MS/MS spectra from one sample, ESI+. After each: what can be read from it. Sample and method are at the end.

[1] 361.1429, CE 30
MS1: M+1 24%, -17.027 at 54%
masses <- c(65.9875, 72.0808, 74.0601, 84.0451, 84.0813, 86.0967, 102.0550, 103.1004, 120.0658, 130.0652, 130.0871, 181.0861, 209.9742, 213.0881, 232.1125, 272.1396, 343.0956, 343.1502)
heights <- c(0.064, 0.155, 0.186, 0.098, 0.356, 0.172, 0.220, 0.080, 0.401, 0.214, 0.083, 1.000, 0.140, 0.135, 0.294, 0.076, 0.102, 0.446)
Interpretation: Best ion formula, uncertain: C15H25N2O6S+. This ion alone may not settle the call. Elutes at 9.7 min.
Fragment ions: 213.0881 = C9H13N2O4+; 181.0861 = C10H13O3+; 130.0871 = C6H12NO2+; 130.0652 = C9H8N+; 120.0658 = C4H10NO3+; 102.0550 = C4H8NO2+; 86.0967 = C5H12N+; 84.0813 = C5H10N+; 84.0451 = C4H6NO+; 74.0601 = C3H8NO+; 72.0808 = C4H10N+

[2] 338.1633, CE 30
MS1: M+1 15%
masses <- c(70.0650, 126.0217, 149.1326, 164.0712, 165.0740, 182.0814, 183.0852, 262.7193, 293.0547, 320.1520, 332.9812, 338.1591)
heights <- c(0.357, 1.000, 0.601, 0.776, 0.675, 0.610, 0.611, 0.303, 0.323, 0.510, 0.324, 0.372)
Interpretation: Likely formula C14H27NO6S ([M+H]+, ion C14H28NO6S+). This scan alone may not settle the call. Elutes at 9.7 min.
Fragment ions: 320.1520 = C14H26NO5S+ loss of H2O; 182.0814 = C9H12NO3+; 165.0740 = C10H13S+; 164.0712 = C9H10NO2+; 149.1326 = C11H17+; 126.0217 = C2H8NO3S+; 70.0650 = C4H8N+

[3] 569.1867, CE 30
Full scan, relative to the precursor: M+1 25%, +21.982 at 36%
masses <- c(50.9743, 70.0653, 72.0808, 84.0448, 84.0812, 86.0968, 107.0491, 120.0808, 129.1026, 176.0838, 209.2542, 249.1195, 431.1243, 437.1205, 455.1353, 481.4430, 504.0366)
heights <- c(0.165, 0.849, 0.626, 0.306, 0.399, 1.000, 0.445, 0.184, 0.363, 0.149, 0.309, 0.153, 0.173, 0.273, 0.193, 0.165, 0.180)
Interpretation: Fragments with one fitting formula: 129.1026 C6H13N2O+, 120.0808 C8H10N+, 107.0491 C7H7O+, 86.0968 C5H12N+, 84.0812 C5H10N+, 84.0448 C4H6NO+, 72.0808 C4H10N+, 70.0653 C4H8N+. No confident formula. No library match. Elutes at 9.7 min.

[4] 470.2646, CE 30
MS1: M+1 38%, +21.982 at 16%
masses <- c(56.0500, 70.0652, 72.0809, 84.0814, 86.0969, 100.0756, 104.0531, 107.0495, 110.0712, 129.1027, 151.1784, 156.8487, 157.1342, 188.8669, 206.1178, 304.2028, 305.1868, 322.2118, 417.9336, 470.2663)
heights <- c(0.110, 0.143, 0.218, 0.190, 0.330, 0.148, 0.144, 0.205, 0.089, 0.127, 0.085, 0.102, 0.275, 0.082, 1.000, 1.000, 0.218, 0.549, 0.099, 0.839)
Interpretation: Best ion formula, uncertain: C26H36N3O5+. This spectrum alone may not be enough to confirm it. Elutes at 9.7 min.
Fragment ions: 470.2663 = precursor; 322.2118 = C17H28N3O3+; 305.1868 = C17H25N2O3+; 304.2028 = C17H26N3O2+; 206.1178 = C12H16NO2+; 157.1342 = C8H17N2O+; 129.1027 = C6H13N2O+; 110.0712 = C5H8N3+; 107.0495 = C7H7O+; 100.0756 = C5H10NO+; 86.0969 = C5H12N+; 84.0814 = C5H10N+; 72.0809 = C4H10N+; 70.0652 = C4H8N+; 56.0500 = C3H6N+

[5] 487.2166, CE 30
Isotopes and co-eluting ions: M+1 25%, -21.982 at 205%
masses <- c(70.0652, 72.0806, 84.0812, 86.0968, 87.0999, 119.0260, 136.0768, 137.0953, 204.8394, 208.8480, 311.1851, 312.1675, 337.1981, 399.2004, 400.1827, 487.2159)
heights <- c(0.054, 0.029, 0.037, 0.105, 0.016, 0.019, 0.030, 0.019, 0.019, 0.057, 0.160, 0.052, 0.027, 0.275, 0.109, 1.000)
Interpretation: Best ion formula, uncertain: C22H32N4NaO7+. Elutes at 9.7 min.
Fragment ions: 487.2159 = precursor; 399.2004 = C19H28N4NaO4+ loss of C3H4O3; 312.1675 = C15H24N2O5+•; 311.1851 = C16H24N4NaO+; 136.0768 = C8H10NO+; 86.0968 = C5H12N+; 84.0812 = C5H10N+; 72.0806 = C4H10N+; 70.0652 = C4H8N+

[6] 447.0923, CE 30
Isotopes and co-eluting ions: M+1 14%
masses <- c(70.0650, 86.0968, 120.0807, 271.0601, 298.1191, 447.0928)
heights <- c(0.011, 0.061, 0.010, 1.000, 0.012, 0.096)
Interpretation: Likely formula C21H18O11 ([M+H]+, ion C21H19O11+). Elutes at 9.7 min.
Fragment ions: 447.0928 = precursor; 271.0601 = C15H11O5+

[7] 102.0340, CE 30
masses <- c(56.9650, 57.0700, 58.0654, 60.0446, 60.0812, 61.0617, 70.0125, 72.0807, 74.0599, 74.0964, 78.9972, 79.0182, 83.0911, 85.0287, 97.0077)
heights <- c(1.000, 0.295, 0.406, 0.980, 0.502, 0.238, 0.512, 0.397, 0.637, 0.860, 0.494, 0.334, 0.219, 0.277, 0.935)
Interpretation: No confident formula. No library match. The spectrum may be mixed. Elutes at 9.7 min.

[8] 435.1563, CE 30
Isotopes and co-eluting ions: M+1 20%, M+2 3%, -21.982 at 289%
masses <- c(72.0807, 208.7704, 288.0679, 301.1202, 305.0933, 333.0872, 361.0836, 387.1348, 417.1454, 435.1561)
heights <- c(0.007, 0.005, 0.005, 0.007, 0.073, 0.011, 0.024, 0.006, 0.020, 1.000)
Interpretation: Likely formula C19H28N2O6S ([M+Na]+, ion C19H28N2NaO6S+). Elutes at 9.8 min.
Chance of each structure for C19H28N2O6S [M+Na]+: CC(C)(CO)C(O)C(=O)NCCC(=O)NCCSC(=O)C(O)c1ccccc1 (in silico) (0.17); CC(C)(CO)C(O)C(=O)NCCC(=O)NCCSC(=O)Cc1ccc(O)cc1 (in silico) (0.05); not listed (0.78)
Fragment ions: 435.1561 = precursor; 417.1454 = C19H26N2NaO5S+ loss of H2O; 387.1348 = C18H24N2NaO4S+ loss of CH4O2; 361.0836 = C15H18N2NaO5S+ loss of C4H10O; 333.0872 = C14H18N2NaO4S+; 305.0933 = C13H18N2NaO3S+; 301.1202 = C11H22N2NaO4S+; 72.0807 = C4H10N+

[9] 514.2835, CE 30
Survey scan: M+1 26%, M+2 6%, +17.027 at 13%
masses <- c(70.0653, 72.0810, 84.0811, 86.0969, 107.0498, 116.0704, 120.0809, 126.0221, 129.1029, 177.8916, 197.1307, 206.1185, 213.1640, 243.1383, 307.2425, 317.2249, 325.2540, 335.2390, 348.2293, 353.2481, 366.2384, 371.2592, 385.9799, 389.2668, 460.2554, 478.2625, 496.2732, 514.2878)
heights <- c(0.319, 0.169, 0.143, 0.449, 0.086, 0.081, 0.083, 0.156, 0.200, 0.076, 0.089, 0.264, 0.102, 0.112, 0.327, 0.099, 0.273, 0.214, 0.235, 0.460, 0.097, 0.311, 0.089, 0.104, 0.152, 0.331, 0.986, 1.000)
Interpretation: Mass differences fit H2O to 496.2732, 2 H2O to 478.2625. Fragments with one fitting formula: 129.1029 C6H13N2O+, 120.0809 C8H10N+, 116.0704 C5H10NO2+, 86.0969 C5H12N+, 84.0811 C5H10N+, 72.0810 C4H10N+, 70.0653 C4H8N+. No confident formula. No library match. Elutes at 9.8 min.

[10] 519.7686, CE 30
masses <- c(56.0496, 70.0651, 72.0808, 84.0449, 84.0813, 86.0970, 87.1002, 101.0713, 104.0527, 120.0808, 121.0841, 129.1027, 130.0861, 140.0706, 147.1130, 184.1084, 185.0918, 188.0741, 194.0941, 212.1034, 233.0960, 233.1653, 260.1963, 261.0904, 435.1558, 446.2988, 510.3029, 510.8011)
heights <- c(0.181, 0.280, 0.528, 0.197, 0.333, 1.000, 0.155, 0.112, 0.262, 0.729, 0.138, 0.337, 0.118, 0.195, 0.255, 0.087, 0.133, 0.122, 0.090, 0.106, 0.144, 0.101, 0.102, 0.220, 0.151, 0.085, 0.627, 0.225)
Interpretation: Fragments with one fitting formula: 147.1130 C6H15N2O2+, 140.0706 C7H10NO2+, 130.0861 C6H12NO2+, 129.1027 C6H13N2O+, 120.0808 C8H10N+, 101.0713 C4H9N2O+, 86.0970 C5H12N+, 84.0813 C5H10N+, 84.0449 C4H6NO+, 72.0808 C4H10N+, 70.0651 C4H8N+, 56.0496 C3H6N+. No confident formula. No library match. The spectrum may be mixed. Elutes at 9.8 min.

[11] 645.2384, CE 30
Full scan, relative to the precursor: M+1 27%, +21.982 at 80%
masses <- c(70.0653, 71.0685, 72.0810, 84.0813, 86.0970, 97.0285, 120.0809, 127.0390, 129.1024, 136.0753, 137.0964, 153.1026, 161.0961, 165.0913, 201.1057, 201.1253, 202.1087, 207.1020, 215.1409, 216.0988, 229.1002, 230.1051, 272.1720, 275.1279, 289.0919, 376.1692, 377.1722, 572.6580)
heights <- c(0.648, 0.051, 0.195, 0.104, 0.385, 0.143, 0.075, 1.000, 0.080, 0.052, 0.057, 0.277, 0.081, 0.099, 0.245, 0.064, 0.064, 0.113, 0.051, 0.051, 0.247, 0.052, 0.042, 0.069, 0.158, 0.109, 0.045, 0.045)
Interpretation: Fragments with one fitting formula: 165.0913 C10H13O2+, 153.1026 C8H13N2O+, 137.0964 C9H13O+, 136.0753 C8H10NO+, 129.1024 C6H13N2O+, 127.0390 C6H7O3+, 120.0809 C8H10N+, 97.0285 C5H5O2+, 86.0970 C5H12N+, 84.0813 C5H10N+, 72.0810 C4H10N+, 70.0653 C4H8N+. No confident formula. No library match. Elutes at 9.8 min.

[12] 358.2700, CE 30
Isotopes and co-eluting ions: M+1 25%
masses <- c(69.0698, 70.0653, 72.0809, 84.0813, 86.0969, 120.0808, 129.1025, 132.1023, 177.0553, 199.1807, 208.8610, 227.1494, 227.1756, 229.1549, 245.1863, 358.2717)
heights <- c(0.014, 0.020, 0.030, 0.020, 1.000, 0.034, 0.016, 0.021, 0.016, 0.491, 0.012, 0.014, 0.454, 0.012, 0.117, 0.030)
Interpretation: Likely formula C18H35N3O4 ([M+H]+, ion C18H36N3O4+). Elutes at 9.8 min.
Chance of each structure for C18H35N3O4 [M+H]+: Leu-leu-leu, CC(C)CC(N)C(=O)NC(CC(C)C)C(=O)NC(CC(C)C)C(=O)O (0.15); Ile-Ile-Ile, CCC(C)C(N)C(=O)NC(C(=O)NC(C(=O)O)C(C)CC)C(C)CC (0.04); not listed (0.81)
Fragment ions: 358.2717 = precursor; 245.1863 = C12H25N2O3+; 227.1756 = C12H23N2O2+; 199.1807 = C11H23N2O+; 86.0969 = C5H12N+

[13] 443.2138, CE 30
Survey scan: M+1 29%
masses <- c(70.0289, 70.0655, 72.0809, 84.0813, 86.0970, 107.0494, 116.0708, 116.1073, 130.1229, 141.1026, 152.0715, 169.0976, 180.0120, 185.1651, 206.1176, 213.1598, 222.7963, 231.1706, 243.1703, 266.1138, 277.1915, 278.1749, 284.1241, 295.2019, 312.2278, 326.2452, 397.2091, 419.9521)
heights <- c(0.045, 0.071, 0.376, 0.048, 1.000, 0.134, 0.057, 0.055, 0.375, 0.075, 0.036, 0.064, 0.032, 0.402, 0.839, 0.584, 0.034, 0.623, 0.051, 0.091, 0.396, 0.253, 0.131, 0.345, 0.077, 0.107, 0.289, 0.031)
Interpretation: Mass differences fit CH2O2 to 397.2091. Tentative formulas, best first: C19H31N4O8+ (score 0.80, explains 97%). The first would be C19H30N4O8 as [M+H]+. If C19H31N4O8+: fragment formulas: 397.2091 C18H29N4O6+, 312.2278 C16H30N3O3+, 295.2019 C16H27N2O3+, 284.1241 C12H18N3O5+, 278.1749 C16H24NO3+, 277.1915 C16H25N2O2+, 266.1138 C12H16N3O4+, 243.1703 C12H23N2O3+, 231.1706 C11H23N2O3+, 213.1598 C11H21N2O2+, 206.1176 C12H16NO2+, 185.1651 C10H21N2O+, 169.0976 C8H13N2O2+, 141.1026 C7H13N2O+, 130.1229 C7H16NO+, 116.1073 C6H14NO+, 116.0708 C5H10NO2+, 107.0494 C7H7O+, 86.0970 C5H12N+, 84.0813 C5H10N+, 72.0809 C4H10N+, 70.0655 C4H8N+, 70.0289 C3H4NO+. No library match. Elutes at 9.8 min.

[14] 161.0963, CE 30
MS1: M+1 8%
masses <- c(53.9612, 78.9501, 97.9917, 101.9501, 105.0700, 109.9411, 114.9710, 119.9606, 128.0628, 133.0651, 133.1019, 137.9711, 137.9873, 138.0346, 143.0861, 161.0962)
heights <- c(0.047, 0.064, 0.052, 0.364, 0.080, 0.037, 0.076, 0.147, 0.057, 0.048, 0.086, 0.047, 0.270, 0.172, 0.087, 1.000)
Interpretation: Best ion formula, uncertain: C11H13O+. Elutes at 9.8 min.

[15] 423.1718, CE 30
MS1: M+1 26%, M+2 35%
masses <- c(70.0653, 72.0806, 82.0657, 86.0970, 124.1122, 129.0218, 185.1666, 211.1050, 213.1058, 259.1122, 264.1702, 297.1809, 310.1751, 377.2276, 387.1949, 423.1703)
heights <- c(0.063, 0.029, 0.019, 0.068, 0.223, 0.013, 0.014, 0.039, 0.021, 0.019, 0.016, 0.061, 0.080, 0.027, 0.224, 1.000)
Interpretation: Likely formula C18H31ClN2O5S ([M+H]+, ion C18H32ClN2O5S+). Likely class: Carboxylic acids and derivatives. This scan alone may not settle the call. Elutes at 9.8 min.
Chance of each structure for C18H31ClN2O5S [M+H]+: CCCC1=CC(C(=O)NC(C(C)Cl)C2OC(SC)C(O)C(O)C2O)N(C)C1 (0.26); CC=C1CCNC(C(=O)NC(C(C)Cl)C2OC(SC)C(O)C(O)C2O)CC1 (0.04); CCCC1(C(=O)NC(C(C)Cl)C2OC(SC)C(O)C(O)C2O)CC=CCN1 (0.04); not listed (0.66)
Fragment ions: 423.1703 = precursor; 387.1949 = C18H31N2O5S+ loss of HCl; 297.1809 = C15H25N2O4+; 213.1058 = C10H17N2OS+; 129.0218 = C5H6ClN2+; 124.1122 = C8H14N+; 86.0970 = C5H12N+; 82.0657 = C5H8N+; 72.0806 = C4H10N+; 70.0653 = C4H8N+

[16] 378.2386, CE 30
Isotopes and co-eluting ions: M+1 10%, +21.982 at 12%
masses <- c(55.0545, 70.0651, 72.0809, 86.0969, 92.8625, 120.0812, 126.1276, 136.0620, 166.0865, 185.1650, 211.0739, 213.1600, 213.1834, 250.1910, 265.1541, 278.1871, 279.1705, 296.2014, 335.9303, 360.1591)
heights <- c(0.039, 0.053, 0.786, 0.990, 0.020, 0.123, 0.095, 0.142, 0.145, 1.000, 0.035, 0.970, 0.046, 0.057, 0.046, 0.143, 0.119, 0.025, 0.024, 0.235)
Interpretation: [M+H]+ of C20H31N3O4; a weak lead is Ile-Val-Phe, CCC(C)C(N)C(=O)NC(C(=O)NC(Cc1ccccc1)C(=O)O)C(C)C or something close to it. Likely class: Polypeptides. Elutes at 9.8 min.
Chance of each structure for C20H31N3O4 [M+H]+: Ile-Val-Phe, CCC(C)C(N)C(=O)NC(C(=O)NC(Cc1ccccc1)C(=O)O)C(C)C (0.26); Leu-Val-Phe, CC(C)CC(N)C(=O)NC(C(=O)NC(Cc1ccccc1)C(=O)O)C(C)C (0.04); Val-Ile-Phe, CCC(C)C(NC(=O)C(N)C(C)C)C(=O)NC(Cc1ccccc1)C(=O)O (0.03); not listed (0.67)
Fragment ions: 279.1705 = C15H23N2O3+ loss of C5H9NO; 278.1871 = C15H24N3O2+; 265.1541 = C14H21N2O3+; 250.1910 = C14H24N3O+; 213.1600 = C11H21N2O2+; 185.1650 = C10H21N2O+; 166.0865 = C9H12NO2+; 126.1276 = C8H16N+; 120.0812 = C8H10N+; 86.0969 = C5H12N+; 72.0809 = C4H10N+; 70.0651 = C4H8N+

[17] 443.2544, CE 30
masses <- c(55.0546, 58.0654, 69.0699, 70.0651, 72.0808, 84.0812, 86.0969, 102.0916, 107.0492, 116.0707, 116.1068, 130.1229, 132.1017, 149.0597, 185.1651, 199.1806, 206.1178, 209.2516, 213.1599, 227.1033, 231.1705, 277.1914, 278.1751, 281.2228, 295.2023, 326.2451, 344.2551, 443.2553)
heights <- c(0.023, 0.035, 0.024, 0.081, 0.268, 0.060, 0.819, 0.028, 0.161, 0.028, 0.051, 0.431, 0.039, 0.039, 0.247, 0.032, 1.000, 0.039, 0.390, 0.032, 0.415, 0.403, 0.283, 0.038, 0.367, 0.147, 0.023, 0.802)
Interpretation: Tentative formulas, best first: C25H35N2O5+ (score 0.77, explains 98%). The first would be C25H34N2O5 as [M+H]+. If C25H35N2O5+: fragments: 295.2023 C16H27N2O3+, 278.1751 C16H24NO3+, 277.1914 C16H25N2O2+, 231.1705 C11H23N2O3+, 213.1599 C11H21N2O2+, 206.1178 C12H16NO2+, 185.1651 C10H21N2O+, 130.1229 C7H16NO+, 116.1068 C6H14NO+, 107.0492 C7H7O+, 86.0969 C5H12N+, 84.0812 C5H10N+, 72.0808 C4H10N+, 70.0651 C4H8N+. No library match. The spectrum may be mixed. Elutes at 9.8 min.

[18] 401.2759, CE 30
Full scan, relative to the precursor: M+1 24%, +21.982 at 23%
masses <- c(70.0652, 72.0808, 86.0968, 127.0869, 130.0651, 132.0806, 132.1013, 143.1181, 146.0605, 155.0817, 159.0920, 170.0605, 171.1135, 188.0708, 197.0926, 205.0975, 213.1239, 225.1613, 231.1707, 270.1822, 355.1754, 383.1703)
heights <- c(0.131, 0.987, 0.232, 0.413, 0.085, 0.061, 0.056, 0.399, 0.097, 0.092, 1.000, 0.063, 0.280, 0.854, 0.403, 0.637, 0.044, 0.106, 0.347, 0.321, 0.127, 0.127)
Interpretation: Best ion formula, uncertain: C19H37N4O5+. Elutes at 9.8 min.
Fragment ions: 270.1822 = C13H24N3O3+; 231.1707 = C11H23N2O3+; 213.1239 = C10H17N2O3+; 205.0975 = C11H13N2O2+; 197.0926 = C9H13N2O3+; 188.0708 = C11H10NO2+; 171.1135 = C8H15N2O2+; 170.0605 = C11H8NO+; 159.0920 = C10H11N2+; 155.0817 = C7H11N2O2+; 146.0605 = C9H8NO+; 143.1181 = C7H15N2O+; 132.1013 = C6H14NO2+; 132.0806 = C9H10N+; 130.0651 = C9H8N+; 127.0869 = C6H11N2O+; 86.0968 = C5H12N+; 72.0808 = C4H10N+; 70.0652 = C4H8N+

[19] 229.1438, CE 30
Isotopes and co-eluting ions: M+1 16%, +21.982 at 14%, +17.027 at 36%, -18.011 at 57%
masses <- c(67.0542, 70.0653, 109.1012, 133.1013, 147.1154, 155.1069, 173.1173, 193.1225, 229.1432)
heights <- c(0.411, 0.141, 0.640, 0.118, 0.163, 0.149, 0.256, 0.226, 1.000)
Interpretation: Mass differences fit 2 H2O to 193.1225. Fragments with one fitting formula: 173.1173 C9H17O3+, 155.1069 C9H15O2+, 109.1012 C8H13+, 70.0653 C4H8N+, 67.0542 C5H7+. No confident formula. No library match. Elutes at 9.8 min.

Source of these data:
Acquired on: Thermo Q Exactive Orbitrap
Study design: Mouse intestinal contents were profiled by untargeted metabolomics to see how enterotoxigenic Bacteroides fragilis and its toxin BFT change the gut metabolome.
Run type: pooled QC
Sample: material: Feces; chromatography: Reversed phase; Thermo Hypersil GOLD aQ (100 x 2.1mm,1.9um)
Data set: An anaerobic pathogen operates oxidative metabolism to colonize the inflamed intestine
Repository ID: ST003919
